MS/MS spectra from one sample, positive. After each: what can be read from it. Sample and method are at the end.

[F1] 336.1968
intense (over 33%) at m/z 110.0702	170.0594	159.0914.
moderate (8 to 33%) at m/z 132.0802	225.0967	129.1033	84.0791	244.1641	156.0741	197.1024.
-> By mass alone: 132.0802 C9H10N+, 110.0702 C5H8N3+. Elutes at 201 s.

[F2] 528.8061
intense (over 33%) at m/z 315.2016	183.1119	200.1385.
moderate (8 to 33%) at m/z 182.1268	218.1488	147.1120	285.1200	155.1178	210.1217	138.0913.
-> By mass alone: 155.1178 C8H15N2O+, 138.0913 C8H12NO+. Elutes at 201 s.

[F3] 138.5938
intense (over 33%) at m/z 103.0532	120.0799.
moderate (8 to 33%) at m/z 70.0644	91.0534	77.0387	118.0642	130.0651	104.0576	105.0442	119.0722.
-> Not annotated. Elutes at 39 s.

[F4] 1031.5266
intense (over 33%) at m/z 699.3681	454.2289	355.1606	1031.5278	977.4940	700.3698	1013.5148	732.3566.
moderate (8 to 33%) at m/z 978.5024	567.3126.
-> Losses from the precursor: H2O to 1013.5148, 3 H2O to 977.4940. Elutes at 236 s.

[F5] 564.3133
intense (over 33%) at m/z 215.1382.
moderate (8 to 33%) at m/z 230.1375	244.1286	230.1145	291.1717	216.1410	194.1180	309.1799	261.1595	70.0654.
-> By mass alone: 70.0654 C4H8N+. Elutes at 243 s.

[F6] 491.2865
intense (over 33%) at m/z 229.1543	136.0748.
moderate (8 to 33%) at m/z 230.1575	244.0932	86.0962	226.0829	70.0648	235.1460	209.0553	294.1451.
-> Best ion formula, uncertain: C25H39N4O6+. Elutes at 234 s.
Annotated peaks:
m/z 70.0648 C4H8N+
m/z 86.0962 C5H12N+
m/z 136.0748 C8H10NO+
m/z 209.0553 C9H9N2O4+
m/z 229.1543 C11H21N2O3+
m/z 235.1460 C18H19+
Ranked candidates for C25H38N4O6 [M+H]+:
tyrosyl-l-valyl-l-prolyl-l-leucine, CC(C)CC(NC(=O)C1CCCN1C(=O)C(NC(=O)C(N)Cc1ccc(O)cc1)C(C)C)C(=O)O (27%)
CCC(C)C(NC(=O)C1CCCN1C(=O)C(Cc1ccc(O)cc1)NC(=O)C(N)C(C)C)C(=O)O (in silico) (3%)
not listed (70%)

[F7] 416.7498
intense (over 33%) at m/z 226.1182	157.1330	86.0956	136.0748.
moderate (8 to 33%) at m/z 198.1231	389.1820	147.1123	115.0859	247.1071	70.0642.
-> By mass alone: 115.0859 C5H11N2O+, 86.0956 C5H12N+, 70.0642 C4H8N+. Elutes at 224 s.

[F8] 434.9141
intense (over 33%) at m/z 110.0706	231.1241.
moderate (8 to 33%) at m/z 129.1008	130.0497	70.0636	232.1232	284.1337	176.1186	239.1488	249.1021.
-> By mass alone: 130.0497 C5H8NO3+. Elutes at 203 s.

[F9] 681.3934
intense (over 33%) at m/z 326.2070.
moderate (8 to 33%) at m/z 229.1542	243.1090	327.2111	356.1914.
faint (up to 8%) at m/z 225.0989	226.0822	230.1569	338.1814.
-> [M+H]+ of C31H52N8O9; a weak lead is CCC(C)C(NC(=O)C(CC(N)=O)NC(=O)C(N)CCC(N)=O)C(=O)N1CCCC1C(=O)N1CCCC1C(=O)NC(CC(C)C)C(=O)O or something close to it. Class: Polypeptides. Elutes at 239 s.
Annotated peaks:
m/z 229.1542 C11H21N2O3+
Ranked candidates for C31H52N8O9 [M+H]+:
CCC(C)C(NC(=O)C(CC(N)=O)NC(=O)C(N)CCC(N)=O)C(=O)N1CCCC1C(=O)N1CCCC1C(=O)NC(CC(C)C)C(=O)O (15%)
not listed (85%)

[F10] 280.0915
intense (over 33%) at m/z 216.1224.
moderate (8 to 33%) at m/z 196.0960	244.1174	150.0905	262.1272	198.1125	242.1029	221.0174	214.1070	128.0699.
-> Ion formula C8H20NNaO6P+; adduct and structure open. A better scan would help confirm this. Elutes at 15 s.

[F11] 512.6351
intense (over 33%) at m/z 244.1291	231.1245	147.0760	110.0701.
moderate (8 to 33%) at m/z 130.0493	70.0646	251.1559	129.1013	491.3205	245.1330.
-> By mass alone: 130.0493 C5H8NO3+, 110.0701 C5H8N3+, 70.0646 C4H8N+. Elutes at 240 s.

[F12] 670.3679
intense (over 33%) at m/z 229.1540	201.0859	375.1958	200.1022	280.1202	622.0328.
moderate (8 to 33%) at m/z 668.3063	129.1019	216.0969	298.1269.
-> No annotation. Elutes at 240 s.

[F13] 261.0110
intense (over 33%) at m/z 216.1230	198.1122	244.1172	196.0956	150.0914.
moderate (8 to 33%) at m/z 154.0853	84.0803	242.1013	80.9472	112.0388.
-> Losses from the precursor: C6H12O6 to 80.9472. Elutes at 18 s.

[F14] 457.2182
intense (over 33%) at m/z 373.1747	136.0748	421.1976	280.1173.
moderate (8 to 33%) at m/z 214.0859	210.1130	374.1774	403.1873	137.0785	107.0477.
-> Ion C21H33N2O9+, likely [M+H]+ of C21H32N2O9; structure open. Class: Carboxylic acids and derivatives. Elutes at 190 s.
Annotated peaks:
m/z 107.0477 C7H7O+
m/z 136.0748 C8H10NO+
m/z 210.1130 C14H14N2+•
m/z 214.0859 C13H12NO2+
m/z 280.1173 C14H18NO5+
m/z 373.1747 C20H25N2O5+ (CH8O4 lost)
m/z 421.1976 C21H29N2O7+ (2 H2O lost)

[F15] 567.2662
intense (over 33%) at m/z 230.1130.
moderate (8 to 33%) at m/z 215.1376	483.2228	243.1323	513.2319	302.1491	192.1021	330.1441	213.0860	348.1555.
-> Losses from the precursor: 3 H2O to 513.2319. Formula candidates: C29H40N2NaO8+ 0.09. Elutes at 196 s.

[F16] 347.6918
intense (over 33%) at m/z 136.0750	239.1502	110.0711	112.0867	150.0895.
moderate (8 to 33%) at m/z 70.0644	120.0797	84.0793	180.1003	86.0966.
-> By mass alone: 120.0797 C8H10N+, 86.0966 C5H12N+, 84.0793 C5H10N+, 70.0644 C4H8N+. Elutes at 209 s.

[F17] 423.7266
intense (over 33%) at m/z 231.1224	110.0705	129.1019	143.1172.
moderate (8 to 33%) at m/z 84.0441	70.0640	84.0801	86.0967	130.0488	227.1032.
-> By mass alone: 130.0488 C5H8NO3+, 86.0967 C5H12N+, 84.0801 C5H10N+, 84.0441 C4H6NO+, 70.0640 C4H8N+. Elutes at 221 s.

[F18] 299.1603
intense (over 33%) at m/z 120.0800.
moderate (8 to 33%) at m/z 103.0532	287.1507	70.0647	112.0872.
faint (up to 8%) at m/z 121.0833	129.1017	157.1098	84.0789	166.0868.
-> By mass alone: 120.0800 C8H10N+, 103.0532 C8H7+, 70.0647 C4H8N+. Formula candidates: C14H23N2O5+ 0.18. Elutes at 204 s.

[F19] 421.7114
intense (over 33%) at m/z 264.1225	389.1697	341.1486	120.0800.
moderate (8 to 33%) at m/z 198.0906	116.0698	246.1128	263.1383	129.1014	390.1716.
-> By mass alone: 120.0800 C8H10N+, 116.0698 C5H10NO2+. Elutes at 202 s.

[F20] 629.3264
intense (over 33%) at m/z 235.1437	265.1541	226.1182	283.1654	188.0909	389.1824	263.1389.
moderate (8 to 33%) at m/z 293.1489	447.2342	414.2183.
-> No annotation. Elutes at 226 s.

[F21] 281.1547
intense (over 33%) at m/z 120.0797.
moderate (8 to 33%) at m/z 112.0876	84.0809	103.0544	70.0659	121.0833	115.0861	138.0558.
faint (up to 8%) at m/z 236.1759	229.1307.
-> By mass alone: 103.0544 C8H7+, 84.0809 C5H10N+. Elutes at 217 s.

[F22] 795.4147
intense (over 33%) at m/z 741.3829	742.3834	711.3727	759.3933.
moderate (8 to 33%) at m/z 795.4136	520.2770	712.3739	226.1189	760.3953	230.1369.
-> Best ion formula, uncertain: C41H63O15+. Class: Hydroxy acids and derivatives. Elutes at 243 s.
Annotated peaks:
m/z 226.1189 C12H18O4+•
m/z 711.3727 C40H55O11+ (CH8O4 lost)
m/z 712.3739 C40H56O11+•
m/z 741.3829 C41H57O12+ (3 H2O lost)
m/z 759.3933 C41H59O13+ (2 H2O lost)
m/z 760.3953 C41H60O13+•
m/z 795.4136 precursor

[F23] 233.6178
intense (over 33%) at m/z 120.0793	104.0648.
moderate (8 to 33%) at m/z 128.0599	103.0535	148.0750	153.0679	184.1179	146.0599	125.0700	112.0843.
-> Unassigned. Elutes at 43 s.

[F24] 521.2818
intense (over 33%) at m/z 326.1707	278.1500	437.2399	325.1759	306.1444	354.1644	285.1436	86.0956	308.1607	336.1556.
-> By mass alone: 86.0956 C5H12N+. Elutes at 221 s.

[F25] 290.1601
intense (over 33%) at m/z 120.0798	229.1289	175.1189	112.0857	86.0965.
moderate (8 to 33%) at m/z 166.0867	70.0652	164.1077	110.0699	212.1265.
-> Best ion formula, uncertain: C13H24NO6+. The call may need more than this one scan. Elutes at 216 s.
Annotated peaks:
m/z 70.0652 C4H8N+
m/z 86.0965 C5H12N+
m/z 120.0798 C8H10N+
m/z 212.1265 C11H18NO3+ (C2H6O3 lost)

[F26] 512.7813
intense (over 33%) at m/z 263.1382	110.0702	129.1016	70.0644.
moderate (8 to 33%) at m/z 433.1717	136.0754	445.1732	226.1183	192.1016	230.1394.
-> By mass alone: 136.0754 C8H10NO+, 110.0702 C5H8N3+, 70.0644 C4H8N+. Elutes at 223 s.

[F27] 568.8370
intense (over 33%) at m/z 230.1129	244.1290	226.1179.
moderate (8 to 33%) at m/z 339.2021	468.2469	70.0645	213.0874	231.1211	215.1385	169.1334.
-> By mass alone: 169.1334 C9H17N2O+, 70.0645 C4H8N+. Elutes at 243 s.

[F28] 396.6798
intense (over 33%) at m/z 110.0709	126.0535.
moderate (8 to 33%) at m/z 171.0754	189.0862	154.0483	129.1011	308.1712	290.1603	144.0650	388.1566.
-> By mass alone: 144.0650 C6H10NO3+. Elutes at 189 s.

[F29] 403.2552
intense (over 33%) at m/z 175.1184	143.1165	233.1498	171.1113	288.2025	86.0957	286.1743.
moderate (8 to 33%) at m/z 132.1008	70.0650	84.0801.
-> Best ion formula, uncertain: C18H35N4O6+. Elutes at 199 s.
Annotated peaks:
m/z 70.0650 C4H8N+
m/z 84.0801 C5H10N+
m/z 86.0957 C5H12N+
m/z 132.1008 C6H14NO2+
m/z 143.1165 C7H15N2O+
m/z 171.1113 C8H15N2O2+
m/z 175.1184 C6H15N4O2+
m/z 233.1498 C10H21N2O4+
m/z 286.1743 C13H24N3O4+

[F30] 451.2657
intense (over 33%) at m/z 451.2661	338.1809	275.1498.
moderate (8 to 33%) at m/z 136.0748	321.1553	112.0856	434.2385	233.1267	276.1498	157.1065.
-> [M+H]+ of C21H34N6O5; a weak lead is Arg-Tyr-Ile, CCC(C)C(NC(=O)C(Cc1ccc(O)cc1)NC(=O)C(N)CCCN=C(N)N)C(=O)O or something close to it. Class: Polypeptides. Elutes at 180 s.
Annotated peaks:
m/z 112.0856 C5H10N3+
m/z 136.0748 C8H10NO+
m/z 157.1065 C6H13N4O+
m/z 233.1267 C13H17N2O2+
m/z 275.1498 C14H19N4O2+
m/z 321.1553 C15H21N4O4+
m/z 338.1809 C15H24N5O4+
m/z 434.2385 C21H32N5O5+ (NH3 lost)
m/z 451.2661 precursor
Ranked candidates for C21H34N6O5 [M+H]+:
Arg-Tyr-Ile, CCC(C)C(NC(=O)C(Cc1ccc(O)cc1)NC(=O)C(N)CCCN=C(N)N)C(=O)O (5%)
Arg-Tyr-Leu, CC(C)CC(NC(=O)C(Cc1ccc(O)cc1)NC(=O)C(N)CCCN=C(N)N)C(=O)O (5%)
not listed (90%)

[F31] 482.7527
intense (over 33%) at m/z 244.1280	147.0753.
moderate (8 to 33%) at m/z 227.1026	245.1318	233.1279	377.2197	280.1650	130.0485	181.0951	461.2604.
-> By mass alone: 147.0753 C5H11N2O3+. Elutes at 192 s.

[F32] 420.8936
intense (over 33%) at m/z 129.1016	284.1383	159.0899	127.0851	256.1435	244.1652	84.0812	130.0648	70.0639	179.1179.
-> By mass alone: 130.0648 C9H8N+, 84.0812 C5H10N+, 70.0639 C4H8N+. Elutes at 218 s.

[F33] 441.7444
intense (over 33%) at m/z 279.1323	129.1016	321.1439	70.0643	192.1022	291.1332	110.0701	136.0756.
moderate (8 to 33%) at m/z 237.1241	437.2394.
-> By mass alone: 136.0756 C8H10NO+, 110.0701 C5H8N3+, 70.0643 C4H8N+. Elutes at 218 s.

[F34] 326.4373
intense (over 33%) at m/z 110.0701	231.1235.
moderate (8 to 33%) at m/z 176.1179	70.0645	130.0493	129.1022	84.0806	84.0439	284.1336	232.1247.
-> By mass alone: 110.0701 C5H8N3+, 84.0806 C5H10N+, 84.0439 C4H6NO+, 70.0645 C4H8N+. Elutes at 198 s.

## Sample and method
Source given for the study: food metagenome
Acquired on: maXis
Preparation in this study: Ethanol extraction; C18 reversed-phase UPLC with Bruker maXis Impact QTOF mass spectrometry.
Sample metadata: material: food; extract: ethanol; method: C18 RP-UPLC, Bruker maXis Impact QTOF
Dataset: ONR - Human Diet - QTOF
MassIVE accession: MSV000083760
